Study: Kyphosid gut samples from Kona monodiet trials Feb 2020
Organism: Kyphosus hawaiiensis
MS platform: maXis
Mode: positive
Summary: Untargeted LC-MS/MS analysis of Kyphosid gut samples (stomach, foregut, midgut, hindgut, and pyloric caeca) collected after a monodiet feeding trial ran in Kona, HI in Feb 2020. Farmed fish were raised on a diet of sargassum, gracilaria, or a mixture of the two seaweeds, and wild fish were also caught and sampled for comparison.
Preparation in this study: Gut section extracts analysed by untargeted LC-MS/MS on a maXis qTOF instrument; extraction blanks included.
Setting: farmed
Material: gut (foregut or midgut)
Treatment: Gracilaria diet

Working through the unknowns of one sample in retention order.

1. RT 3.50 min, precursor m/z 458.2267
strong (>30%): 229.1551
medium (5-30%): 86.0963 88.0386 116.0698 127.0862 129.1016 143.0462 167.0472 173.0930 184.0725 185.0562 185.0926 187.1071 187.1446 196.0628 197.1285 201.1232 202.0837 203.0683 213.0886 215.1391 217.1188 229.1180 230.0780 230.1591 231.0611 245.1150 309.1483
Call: Small ions: 116.0698 C5H10NO2+, 88.0386 C3H6NO2+, 86.0963 C5H12N+.

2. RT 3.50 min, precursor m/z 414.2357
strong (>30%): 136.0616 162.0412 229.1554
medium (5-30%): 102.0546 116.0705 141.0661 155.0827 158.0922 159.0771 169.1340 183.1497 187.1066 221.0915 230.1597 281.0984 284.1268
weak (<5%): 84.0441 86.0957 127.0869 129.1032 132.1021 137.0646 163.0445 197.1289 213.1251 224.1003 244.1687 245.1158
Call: C18H32N5O6+; most likely C18H31N5O6 as [M+H]+. No structure assigned. (p = 0.72).
Fragment ions: m/z 86.0957 C5H12N+; m/z 102.0546 C4H8NO2+; m/z 116.0705 C5H10NO2+; m/z 127.0869 C6H11N2O+; m/z 136.0616 C5H6N5+; m/z 141.0661 C6H9N2O2+; m/z 158.0922 C6H12N3O2+; m/z 159.0771 C6H11N2O3+; m/z 162.0412 C6H4N5O+; m/z 169.1340 C9H17N2O+; m/z 183.1497 C10H19N2O+; m/z 187.1066 C8H15N2O3+; m/z 197.1289 C10H17N2O2+; m/z 221.0915 C11H13N2O3+; m/z 229.1554 C11H21N2O3+; m/z 245.1158 C15H17O3+

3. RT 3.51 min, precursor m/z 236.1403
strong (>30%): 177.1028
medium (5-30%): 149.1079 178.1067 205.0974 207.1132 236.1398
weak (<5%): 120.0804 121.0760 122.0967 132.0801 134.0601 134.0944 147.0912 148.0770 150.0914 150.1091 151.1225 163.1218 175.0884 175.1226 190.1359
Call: Best ion formula, uncertain: C12H18N3O2+. (p = 0.76).
Fragment ions: m/z 149.1079 C9H13N2+ (C3H5NO2 lost); m/z 177.1028 C10H13N2O+ (C2H5NO lost); m/z 205.0974 C11H13N2O2+ (CH5N lost); m/z 207.1132 C11H15N2O2+ (CH3N lost); m/z 236.1398 C12H18N3O2+ (precursor)

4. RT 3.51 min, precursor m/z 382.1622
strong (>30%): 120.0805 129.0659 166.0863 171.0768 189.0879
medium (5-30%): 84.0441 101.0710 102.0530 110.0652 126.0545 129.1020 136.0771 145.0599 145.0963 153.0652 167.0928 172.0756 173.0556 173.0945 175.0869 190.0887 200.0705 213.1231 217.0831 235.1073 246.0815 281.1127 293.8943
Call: Tentatively Thr-Asp-Phe, CC(O)C(N)C(=O)NC(CC(=O)O)C(=O)NC(Cc1ccccc1)C(=O)O or a related isomer (C17H23N3O7, [M+H]+). (p = 0.63).
Structure candidates for C17H23N3O7 [M+H]+, most likely first: Thr-Asp-Phe, CC(O)C(N)C(=O)NC(CC(=O)O)C(=O)NC(Cc1ccccc1)C(=O)O: 0.63; not listed: 0.37
Fragment ions: m/z 84.0441 C4H6NO+; m/z 101.0710 C4H9N2O+; m/z 120.0805 C8H10N+; m/z 126.0545 C6H8NO2+; m/z 129.0659 C5H9N2O2+; m/z 129.1020 C6H13N2O+; m/z 145.0599 C5H9N2O3+; m/z 145.0963 C6H13N2O2+; m/z 153.0652 C7H9N2O2+; m/z 166.0863 C9H12NO2+; m/z 171.0768 C7H11N2O3+; m/z 172.0756 C11H10NO+; m/z 173.0556 C6H9N2O4+; m/z 173.0945 C10H11N3+•; m/z 175.0869 C10H11N2O+; m/z 189.0879 C7H13N2O4+; m/z 200.0705 C12H10NO2+; m/z 213.1231 C10H17N2O3+; m/z 217.0831 C11H11N3O2+•; m/z 235.1073 C12H15N2O3+; m/z 281.1127 C13H17N2O5+

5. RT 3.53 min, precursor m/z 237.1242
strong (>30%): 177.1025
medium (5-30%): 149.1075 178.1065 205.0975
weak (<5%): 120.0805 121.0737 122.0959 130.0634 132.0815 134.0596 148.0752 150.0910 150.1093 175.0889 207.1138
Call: C12H17N2O3+; most likely C12H16N2O3 as [M+H]+. No structure assigned. Class: Carboxylic acids and derivatives. (p = 0.88).
Fragment ions: m/z 149.1075 C9H13N2+ (C3H4O3 lost); m/z 177.1025 C10H13N2O+ (C2H4O2 lost); m/z 205.0975 C11H13N2O2+ (CH4O lost)

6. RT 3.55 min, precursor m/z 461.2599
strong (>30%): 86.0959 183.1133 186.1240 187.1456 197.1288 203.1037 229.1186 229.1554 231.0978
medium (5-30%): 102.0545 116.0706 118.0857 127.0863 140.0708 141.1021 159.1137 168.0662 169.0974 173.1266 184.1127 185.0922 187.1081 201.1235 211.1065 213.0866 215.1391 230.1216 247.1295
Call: C20H37N4O8+; most likely C20H36N4O8 as [M+H]+. No structure assigned. A better scan would help confirm this. (p = 0.90).
Structure candidates for C20H36N4O8 [M+H]+, most likely first: CC(C)CC(NC(=O)C(CCC(=O)O)NC(=O)C(NC(=O)C(N)C(C)C)C(C)O)C(=O)O (in silico): 0.08; CCC(C)C(NC(=O)C(CCC(=O)O)NC(=O)C(NC(=O)C(N)C(C)C)C(C)O)C(=O)O (in silico): 0.06; not listed: 0.86
Fragment ions: m/z 86.0959 C5H12N+; m/z 102.0545 C4H8NO2+; m/z 116.0706 C5H10NO2+; m/z 118.0857 C5H12NO2+; m/z 127.0863 C6H11N2O+; m/z 140.0708 C7H10NO2+; m/z 141.1021 C7H13N2O+; m/z 168.0662 C8H10NO3+; m/z 169.0974 C8H13N2O2+; m/z 183.1133 C9H15N2O2+; m/z 184.1127 C13H14N+; m/z 185.0922 C8H13N2O3+; m/z 186.1240 C8H16N3O2+; m/z 187.1081 C8H15N2O3+; m/z 197.1288 C10H17N2O2+; m/z 201.1235 C9H17N2O3+; m/z 203.1037 C8H15N2O4+; m/z 211.1065 C10H15N2O3+; m/z 213.0866 C9H13N2O4+; m/z 215.1391 C10H19N2O3+; m/z 229.1186 C10H17N2O4+; m/z 229.1554 C11H21N2O3+; m/z 231.0978 C9H15N2O5+; m/z 247.1295 C10H19N2O5+

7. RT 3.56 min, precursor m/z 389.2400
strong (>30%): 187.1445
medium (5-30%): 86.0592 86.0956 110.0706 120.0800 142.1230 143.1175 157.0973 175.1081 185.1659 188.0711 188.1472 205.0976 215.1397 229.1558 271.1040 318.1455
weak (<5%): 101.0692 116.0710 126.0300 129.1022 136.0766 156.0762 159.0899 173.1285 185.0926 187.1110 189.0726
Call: C17H33N4O6+; most likely C17H32N4O6 as [M+H]+. No structure assigned. (p = 0.89).
Fragment ions: m/z 86.0592 C4H8NO+; m/z 86.0956 C5H12N+; m/z 110.0706 C5H8N3+; m/z 116.0710 C5H10NO2+; m/z 120.0800 C8H10N+; m/z 129.1022 C6H13N2O+; m/z 142.1230 C8H16NO+; m/z 143.1175 C7H15N2O+; m/z 157.0973 C7H13N2O2+; m/z 173.1285 C8H17N2O2+; m/z 175.1081 C7H15N2O3+; m/z 187.1445 C9H19N2O2+; m/z 188.0711 C11H10NO2+; m/z 205.0976 C11H13N2O2+; m/z 215.1397 C10H19N2O3+; m/z 229.1558 C11H21N2O3+

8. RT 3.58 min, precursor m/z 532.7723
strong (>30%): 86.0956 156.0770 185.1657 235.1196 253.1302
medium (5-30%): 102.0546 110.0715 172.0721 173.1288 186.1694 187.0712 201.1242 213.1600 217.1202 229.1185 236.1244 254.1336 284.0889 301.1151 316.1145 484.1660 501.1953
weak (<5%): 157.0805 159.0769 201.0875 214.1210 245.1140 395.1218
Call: Small ions: 102.0546 C4H8NO2+, 86.0956 C5H12N+. Commonly read as 86.0956 (leucine or isoleucine immonium), though other structures fit.

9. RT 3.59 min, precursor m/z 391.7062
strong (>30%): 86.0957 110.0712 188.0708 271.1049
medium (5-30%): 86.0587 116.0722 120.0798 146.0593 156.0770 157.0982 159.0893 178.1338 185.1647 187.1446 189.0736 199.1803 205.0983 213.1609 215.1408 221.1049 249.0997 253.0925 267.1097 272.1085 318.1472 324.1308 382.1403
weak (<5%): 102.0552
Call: Small ions: 120.0798 C8H10N+, 86.0957 C5H12N+. Commonly read as 86.0957 (leucine or isoleucine immonium), though other structures fit.

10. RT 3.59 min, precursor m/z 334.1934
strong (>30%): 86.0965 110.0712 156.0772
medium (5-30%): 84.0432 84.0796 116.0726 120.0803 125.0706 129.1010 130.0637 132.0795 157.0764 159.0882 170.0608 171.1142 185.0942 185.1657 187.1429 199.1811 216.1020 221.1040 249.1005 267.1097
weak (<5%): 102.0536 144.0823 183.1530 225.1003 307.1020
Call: Small ions: 120.0803 C8H10N+, 86.0965 C5H12N+. Commonly read as 120.0803 (phenylalanine immonium), 86.0965 (leucine or isoleucine immonium), though other structures fit.

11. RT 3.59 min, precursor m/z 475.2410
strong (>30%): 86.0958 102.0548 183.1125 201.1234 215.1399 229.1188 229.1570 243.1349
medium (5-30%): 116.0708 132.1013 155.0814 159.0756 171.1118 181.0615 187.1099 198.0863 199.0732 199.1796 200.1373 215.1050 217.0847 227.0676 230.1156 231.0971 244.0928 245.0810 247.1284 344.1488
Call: Small ions: 159.0756 C6H11N2O3+, 116.0708 C5H10NO2+, 102.0548 C4H8NO2+, 86.0958 C5H12N+. Commonly read as 86.0958 (leucine or isoleucine immonium), though other structures fit.

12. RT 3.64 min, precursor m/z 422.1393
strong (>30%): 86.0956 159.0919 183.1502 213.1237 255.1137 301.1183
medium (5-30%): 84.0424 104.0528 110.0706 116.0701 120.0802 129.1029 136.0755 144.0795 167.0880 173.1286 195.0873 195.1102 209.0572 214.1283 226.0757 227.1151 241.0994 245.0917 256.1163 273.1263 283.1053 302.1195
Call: C19H24N3O6S+; most likely C19H23N3O6S as [M+H]+. No structure assigned. A better scan would help confirm this. (p = 0.83).
Fragment ions: m/z 86.0956 C5H12N+; m/z 104.0528 C4H10NS+; m/z 110.0706 C5H8N3+; m/z 116.0701 C5H10NO2+; m/z 120.0802 C8H10N+; m/z 129.1029 C6H13N2O+; m/z 136.0755 C8H10NO+; m/z 159.0919 C10H11N2+; m/z 167.0880 C10H15S+; m/z 173.1286 C8H17N2O2+; m/z 209.0572 C12H7N3O+•; m/z 213.1237 C10H17N2O3+; m/z 226.0757 C10H14N2O2S+•; m/z 227.1151 C11H17NO4+•; m/z 241.0994 C11H17N2O2S+; m/z 245.0917 C13H13N2O3+; m/z 255.1137 C15H15N2O2+; m/z 283.1053 C13H17NO6+•; m/z 301.1183 C16H17N2O4+

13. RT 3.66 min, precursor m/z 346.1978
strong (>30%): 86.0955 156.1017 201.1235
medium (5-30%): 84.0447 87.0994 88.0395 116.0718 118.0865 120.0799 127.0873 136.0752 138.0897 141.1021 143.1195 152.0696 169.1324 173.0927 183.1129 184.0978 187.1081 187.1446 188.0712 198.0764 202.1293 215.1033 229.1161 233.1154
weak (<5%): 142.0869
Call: C15H28N3O6+; most likely C15H27N3O6 as [M+H]+. No structure assigned. (p = 0.93).
Structure candidates for C15H27N3O6 [M+H]+, most likely first: Asp-Ile-Val, CCC(C)C(NC(=O)C(N)CC(=O)O)C(=O)NC(C(=O)O)C(C)C: 0.15; Asp-Leu-Val, CC(C)CC(NC(=O)C(N)CC(=O)O)C(=O)NC(C(=O)O)C(C)C: 0.12; not listed: 0.73
Fragment ions: m/z 84.0447 C4H6NO+; m/z 86.0955 C5H12N+; m/z 88.0395 C3H6NO2+; m/z 118.0865 C5H12NO2+; m/z 120.0799 C8H10N+; m/z 127.0873 C6H11N2O+; m/z 136.0752 C8H10NO+; m/z 141.1021 C7H13N2O+; m/z 142.0869 C7H12NO2+; m/z 152.0696 C8H10NO2+; m/z 156.1017 C8H14NO2+; m/z 169.1324 C9H17N2O+; m/z 173.0927 C7H13N2O3+; m/z 183.1129 C9H15N2O2+; m/z 187.1081 C8H15N2O3+; m/z 187.1446 C9H19N2O2+; m/z 188.0712 C11H10NO2+; m/z 198.0764 C9H12NO4+; m/z 201.1235 C9H17N2O3+; m/z 215.1033 C9H15N2O4+; m/z 233.1154 C12H15N3O2+•

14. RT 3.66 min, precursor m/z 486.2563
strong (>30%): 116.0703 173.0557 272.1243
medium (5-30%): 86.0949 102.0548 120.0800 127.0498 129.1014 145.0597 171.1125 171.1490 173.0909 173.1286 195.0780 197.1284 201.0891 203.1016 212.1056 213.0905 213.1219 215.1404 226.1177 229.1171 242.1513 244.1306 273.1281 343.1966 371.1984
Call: Best ion formula, uncertain: C21H36N5O8+. This spectrum alone may not be enough to confirm it. (p = 0.57).
Fragment ions: m/z 102.0548 C4H8NO2+; m/z 116.0703 C5H10NO2+; m/z 120.0800 C8H10N+; m/z 127.0498 C5H7N2O2+; m/z 129.1014 C6H13N2O+; m/z 145.0597 C5H9N2O3+; m/z 171.1125 C8H15N2O2+; m/z 171.1490 C9H19N2O+; m/z 173.0557 C6H9N2O4+; m/z 173.1286 C8H17N2O2+; m/z 197.1284 C10H17N2O2+; m/z 203.1016 C8H15N2O4+; m/z 213.0905 C14H13O2+; m/z 215.1404 C13H17N3+•; m/z 226.1177 C10H16N3O3+; m/z 229.1171 C10H17N2O4+; m/z 272.1243 C11H18N3O5+; m/z 343.1966 C15H27N4O5+

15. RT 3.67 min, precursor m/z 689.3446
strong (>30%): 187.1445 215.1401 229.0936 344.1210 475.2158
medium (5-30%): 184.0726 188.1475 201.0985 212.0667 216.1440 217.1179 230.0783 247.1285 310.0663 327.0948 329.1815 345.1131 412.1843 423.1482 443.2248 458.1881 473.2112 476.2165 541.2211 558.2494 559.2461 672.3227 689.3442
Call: C28H49N8O12+; most likely C28H48N8O12 as [M+H]+. No structure assigned. (p = 0.78).
Fragment ions: m/z 187.1445 C9H19N2O2+; m/z 201.0985 C7H13N4O3+; m/z 217.1179 C9H17N2O4+; m/z 230.0783 C9H8N7O+; m/z 458.1881 C18H28N5O9+; m/z 541.2211 C17H33N8O12+; m/z 558.2494 C22H36N7O10+; m/z 672.3227 C28H46N7O12+ (NH3 lost); m/z 689.3442 C28H49N8O12+ (precursor)

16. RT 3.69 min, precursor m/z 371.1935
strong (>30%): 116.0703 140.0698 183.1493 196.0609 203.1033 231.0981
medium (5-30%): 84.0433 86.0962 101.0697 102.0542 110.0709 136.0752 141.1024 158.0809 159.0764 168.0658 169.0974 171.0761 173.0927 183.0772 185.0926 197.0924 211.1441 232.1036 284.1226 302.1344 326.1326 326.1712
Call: Small ions: 171.0761 C7H11N2O3+, 168.0658 C8H10NO3+, 141.1024 C7H13N2O+, 116.0703 C5H10NO2+, 110.0709 C5H8N3+, 102.0542 C4H8NO2+, 86.0962 C5H12N+. Commonly read as 86.0962 (leucine or isoleucine immonium), though other structures fit. Tentative formulas, best first: C16H27N4O6+ (100% of fragment height).

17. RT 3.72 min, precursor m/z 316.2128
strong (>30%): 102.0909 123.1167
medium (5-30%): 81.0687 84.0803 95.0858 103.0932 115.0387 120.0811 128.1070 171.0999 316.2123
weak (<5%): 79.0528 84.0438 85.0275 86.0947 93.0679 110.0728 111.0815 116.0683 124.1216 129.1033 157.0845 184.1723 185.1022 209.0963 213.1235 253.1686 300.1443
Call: C16H30NO5+; most likely C16H29NO5 as [M+H]+. No structure assigned. (p = 0.87).
Structure candidates for C16H29NO5 [M+H]+, most likely first: COC(=O)CCC(=O)OCCN1C(C)(C)CC(O)CC1(C)C: 0.11; CC1(C)CC(OC(=O)CCCC(=O)O)CC(C)(C)N1CCO (in silico): 0.03; COC(=O)CCC(=O)OC1CC(C)(C)N(CCO)C(C)(C)C1 (in silico): 0.03; not listed: 0.83
Fragment ions: m/z 84.0803 C5H10N+; m/z 95.0858 C7H11+; m/z 102.0909 C5H12NO+; m/z 115.0387 C5H7O3+; m/z 120.0811 C8H10N+; m/z 123.1167 C9H15+; m/z 128.1070 C7H14NO+; m/z 316.2123 C16H30NO5+ (precursor)

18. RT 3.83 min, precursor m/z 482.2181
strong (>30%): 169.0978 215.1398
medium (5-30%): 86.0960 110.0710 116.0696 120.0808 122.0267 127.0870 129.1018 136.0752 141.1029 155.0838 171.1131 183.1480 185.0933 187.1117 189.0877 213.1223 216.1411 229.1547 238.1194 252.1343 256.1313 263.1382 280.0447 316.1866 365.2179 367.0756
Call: Small ions: 141.1029 C7H13N2O+, 127.0870 C6H11N2O+, 120.0808 C8H10N+, 116.0696 C5H10NO2+, 110.0710 C5H8N3+, 86.0960 C5H12N+.

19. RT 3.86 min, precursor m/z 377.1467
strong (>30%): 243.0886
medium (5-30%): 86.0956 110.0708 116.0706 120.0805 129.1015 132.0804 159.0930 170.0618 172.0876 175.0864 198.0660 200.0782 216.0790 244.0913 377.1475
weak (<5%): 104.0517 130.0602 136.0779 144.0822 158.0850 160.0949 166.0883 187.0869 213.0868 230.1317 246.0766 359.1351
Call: Likely Riboflavin, Cc1cc2nc3c(=O)[nH]c(=O)nc-3n(CC(O)C(O)C(O)CO)c2cc1C (C17H20N4O6, [M+H]+). Class: Pteridines and derivatives. (p = 0.88).
Structure candidates for C17H20N4O6 [M+H]+, most likely first: Riboflavin, Cc1cc2nc3c(=O)[nH]c(=O)nc-3n(CC(O)C(O)C(O)CO)c2cc1C: 0.88; not listed: 0.12
Fragment ions: m/z 86.0956 C5H12N+; m/z 110.0708 C5H8N3+; m/z 116.0706 C5H10NO2+; m/z 120.0805 C8H10N+; m/z 129.1015 C6H13N2O+; m/z 132.0804 C9H10N+; m/z 172.0876 C10H10N3+; m/z 175.0864 C10H11N2O+; m/z 187.0869 C11H11N2O+; m/z 198.0660 C11H8N3O+; m/z 216.0790 C13H12O3+•; m/z 377.1475 C17H21N4O6+ (precursor)
